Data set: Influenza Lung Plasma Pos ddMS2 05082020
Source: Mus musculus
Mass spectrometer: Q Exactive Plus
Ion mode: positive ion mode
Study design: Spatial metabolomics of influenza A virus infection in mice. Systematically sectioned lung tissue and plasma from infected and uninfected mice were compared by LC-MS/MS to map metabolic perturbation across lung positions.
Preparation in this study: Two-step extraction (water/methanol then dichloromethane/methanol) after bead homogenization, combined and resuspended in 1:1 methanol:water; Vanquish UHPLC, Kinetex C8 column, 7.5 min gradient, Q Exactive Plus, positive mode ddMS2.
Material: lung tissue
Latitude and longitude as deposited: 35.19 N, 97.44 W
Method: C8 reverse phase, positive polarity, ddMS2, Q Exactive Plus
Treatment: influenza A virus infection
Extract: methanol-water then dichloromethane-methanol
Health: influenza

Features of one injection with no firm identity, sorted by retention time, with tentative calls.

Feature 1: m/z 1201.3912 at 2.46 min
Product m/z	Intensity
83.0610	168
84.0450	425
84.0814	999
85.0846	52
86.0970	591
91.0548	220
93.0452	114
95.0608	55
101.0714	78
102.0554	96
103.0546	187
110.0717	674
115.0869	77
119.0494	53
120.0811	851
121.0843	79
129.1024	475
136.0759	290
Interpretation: Fragments with one fitting formula: 120.0811 C8H10N+, 115.0869 C5H11N2O+, 110.0717 C5H8N3+, 103.0546 C8H7+, 102.0554 C4H8NO2+, 101.0714 C4H9N2O+, 95.0608 C5H7N2+, 93.0452 C5H5N2+, 91.0548 C7H7+, 86.0970 C5H12N+, 84.0814 C5H10N+, 84.0450 C4H6NO+, 83.0610 C4H7N2+. No confident formula. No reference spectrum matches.

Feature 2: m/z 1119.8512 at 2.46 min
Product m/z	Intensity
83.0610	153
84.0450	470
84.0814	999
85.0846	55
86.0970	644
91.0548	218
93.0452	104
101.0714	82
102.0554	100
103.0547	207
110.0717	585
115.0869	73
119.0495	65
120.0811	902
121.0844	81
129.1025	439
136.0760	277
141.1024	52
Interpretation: Fragments with one fitting formula: 120.0811 C8H10N+, 115.0869 C5H11N2O+, 110.0717 C5H8N3+, 103.0547 C8H7+, 102.0554 C4H8NO2+, 101.0714 C4H9N2O+, 93.0452 C5H5N2+, 91.0548 C7H7+, 86.0970 C5H12N+, 84.0814 C5H10N+, 84.0450 C4H6NO+, 83.0610 C4H7N2+. No confident formula. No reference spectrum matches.

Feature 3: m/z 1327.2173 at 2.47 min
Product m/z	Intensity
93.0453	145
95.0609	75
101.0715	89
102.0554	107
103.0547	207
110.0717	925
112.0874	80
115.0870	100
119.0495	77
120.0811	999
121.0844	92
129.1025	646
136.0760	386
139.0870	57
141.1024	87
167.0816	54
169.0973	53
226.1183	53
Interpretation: Fragments with one fitting formula: 139.0870 C7H11N2O+, 120.0811 C8H10N+, 115.0870 C5H11N2O+, 112.0874 C5H10N3+, 110.0717 C5H8N3+, 103.0547 C8H7+, 102.0554 C4H8NO2+, 101.0715 C4H9N2O+, 95.0609 C5H7N2+, 93.0453 C5H5N2+. No confident formula. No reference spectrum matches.

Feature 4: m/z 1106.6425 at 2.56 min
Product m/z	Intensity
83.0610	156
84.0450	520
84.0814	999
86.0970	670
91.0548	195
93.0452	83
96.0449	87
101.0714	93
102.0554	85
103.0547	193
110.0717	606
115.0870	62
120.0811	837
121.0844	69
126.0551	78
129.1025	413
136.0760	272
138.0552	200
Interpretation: Fragments with one fitting formula: 120.0811 C8H10N+, 115.0870 C5H11N2O+, 110.0717 C5H8N3+, 103.0547 C8H7+, 102.0554 C4H8NO2+, 101.0714 C4H9N2O+, 96.0449 C5H6NO+, 93.0452 C5H5N2+, 91.0548 C7H7+, 86.0970 C5H12N+, 84.0814 C5H10N+, 84.0450 C4H6NO+, 83.0610 C4H7N2+. No confident formula. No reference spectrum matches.

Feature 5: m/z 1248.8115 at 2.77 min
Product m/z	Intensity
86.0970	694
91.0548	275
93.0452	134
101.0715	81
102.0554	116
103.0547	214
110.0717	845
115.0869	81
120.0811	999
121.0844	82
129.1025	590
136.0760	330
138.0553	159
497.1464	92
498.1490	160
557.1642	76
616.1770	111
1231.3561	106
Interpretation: Fragments with one fitting formula: 120.0811 C8H10N+, 115.0869 C5H11N2O+, 110.0717 C5H8N3+, 103.0547 C8H7+, 102.0554 C4H8NO2+, 101.0715 C4H9N2O+, 93.0452 C5H5N2+, 91.0548 C7H7+, 86.0970 C5H12N+. No confident formula. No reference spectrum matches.

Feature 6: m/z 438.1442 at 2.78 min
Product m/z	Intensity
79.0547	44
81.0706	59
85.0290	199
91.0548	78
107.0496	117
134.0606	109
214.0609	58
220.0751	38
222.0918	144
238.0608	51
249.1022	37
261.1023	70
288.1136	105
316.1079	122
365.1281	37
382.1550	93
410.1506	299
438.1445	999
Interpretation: C26H20N3O4+; most likely C26H19N3O4 as [M+H]+. No structure assigned.
Fragment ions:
- m/z 79.0547 C6H7+
- m/z 81.0706 C6H9+
- m/z 85.0290 C4H5O2+
- m/z 91.0548 C7H7+
- m/z 107.0496 C7H7O+
- m/z 134.0606 C8H8NO+
- m/z 222.0918 C15H12NO+
- m/z 249.1022 C16H13N2O+
- m/z 261.1023 C17H13N2O+
- m/z 288.1136 C18H14N3O+
- m/z 316.1079 C19H14N3O2+
- m/z 382.1550 C24H20N3O2+ (C2O2 lost)
- m/z 410.1506 C25H20N3O3+ (CO lost)
- m/z 438.1445 C26H20N3O4+ (precursor)
Structure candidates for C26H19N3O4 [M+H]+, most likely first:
- 0.06 O=C1C(=Cc2ccc(O)cc2)N=C2C(Cc3cccc(O)c3)=NC(c3ccc(O)cc3)=CN12 (in silico)
- 0.06 O=C1C(=Cc2ccc(O)c(O)c2)N=C2C(Cc3ccccc3)=NC(c3ccc(O)cc3)=CN12 (in silico)
- 0.88 none of these

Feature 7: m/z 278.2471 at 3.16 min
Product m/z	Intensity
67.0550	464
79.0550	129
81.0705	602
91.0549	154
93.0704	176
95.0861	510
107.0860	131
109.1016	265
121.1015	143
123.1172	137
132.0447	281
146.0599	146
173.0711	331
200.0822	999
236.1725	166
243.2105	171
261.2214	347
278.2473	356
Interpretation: Ion formula C18H32NO+; adduct and structure open.
Fragment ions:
- m/z 67.0550 C5H7+
- m/z 79.0550 C6H7+
- m/z 81.0705 C6H9+
- m/z 91.0549 C7H7+
- m/z 93.0704 C7H9+
- m/z 95.0861 C7H11+
- m/z 107.0860 C8H11+
- m/z 109.1016 C8H13+
- m/z 121.1015 C9H13+
- m/z 123.1172 C9H15+
- m/z 261.2214 C18H29O+ (NH3 lost)
- m/z 278.2473 C18H32NO+ (precursor)

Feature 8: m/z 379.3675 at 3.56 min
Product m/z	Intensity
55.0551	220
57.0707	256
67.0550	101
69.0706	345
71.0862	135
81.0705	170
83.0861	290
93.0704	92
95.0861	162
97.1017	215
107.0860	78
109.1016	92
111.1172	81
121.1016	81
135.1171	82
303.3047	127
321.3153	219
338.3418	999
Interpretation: A weak lead: FA 22:1 amide, C22H43NO, [M+CH3CN+H]+. Another ion of the same compound would help confirm this.
Fragment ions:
- m/z 55.0551 C4H7+
- m/z 57.0707 C4H9+
- m/z 67.0550 C5H7+
- m/z 69.0706 C5H9+
- m/z 71.0862 C5H11+
- m/z 81.0705 C6H9+
- m/z 83.0861 C6H11+
- m/z 93.0704 C7H9+
- m/z 95.0861 C7H11+
- m/z 97.1017 C7H13+
- m/z 107.0860 C8H11+
- m/z 109.1016 C8H13+
- m/z 111.1172 C8H15+
- m/z 121.1016 C9H13+
- m/z 135.1171 C10H15+
- m/z 303.3047 C22H39+ (C2H8N2O lost)
- m/z 321.3153 C22H41O+ (C2H6N2 lost)
- m/z 338.3418 C22H44NO+ (C2H3N lost)

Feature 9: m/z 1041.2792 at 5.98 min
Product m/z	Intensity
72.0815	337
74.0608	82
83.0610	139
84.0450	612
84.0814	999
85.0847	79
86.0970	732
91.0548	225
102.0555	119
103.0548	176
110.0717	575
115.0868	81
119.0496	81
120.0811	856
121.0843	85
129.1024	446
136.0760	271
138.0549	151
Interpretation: Fragments with one fitting formula: 120.0811 C8H10N+, 115.0868 C5H11N2O+, 110.0717 C5H8N3+, 103.0548 C8H7+, 102.0555 C4H8NO2+, 91.0548 C7H7+, 86.0970 C5H12N+, 84.0814 C5H10N+, 84.0450 C4H6NO+, 83.0610 C4H7N2+, 74.0608 C3H8NO+, 72.0815 C4H10N+. No confident formula. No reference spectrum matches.

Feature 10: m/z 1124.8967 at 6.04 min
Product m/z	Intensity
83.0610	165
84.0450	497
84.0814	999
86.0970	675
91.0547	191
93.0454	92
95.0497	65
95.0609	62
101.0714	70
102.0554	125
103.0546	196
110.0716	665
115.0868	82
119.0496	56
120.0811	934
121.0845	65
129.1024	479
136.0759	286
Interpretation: Fragments with one fitting formula: 120.0811 C8H10N+, 115.0868 C5H11N2O+, 110.0716 C5H8N3+, 103.0546 C8H7+, 102.0554 C4H8NO2+, 101.0714 C4H9N2O+, 95.0609 C5H7N2+, 95.0497 C6H7O+, 93.0454 C5H5N2+, 91.0547 C7H7+, 86.0970 C5H12N+, 84.0814 C5H10N+, 84.0450 C4H6NO+, 83.0610 C4H7N2+. No confident formula. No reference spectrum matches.

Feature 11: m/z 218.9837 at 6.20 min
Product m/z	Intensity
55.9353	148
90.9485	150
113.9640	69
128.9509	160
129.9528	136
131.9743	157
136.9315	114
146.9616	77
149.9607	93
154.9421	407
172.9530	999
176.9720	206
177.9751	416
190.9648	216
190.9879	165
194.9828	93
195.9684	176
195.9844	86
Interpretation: Reads as inorganic or metal-containing ion.
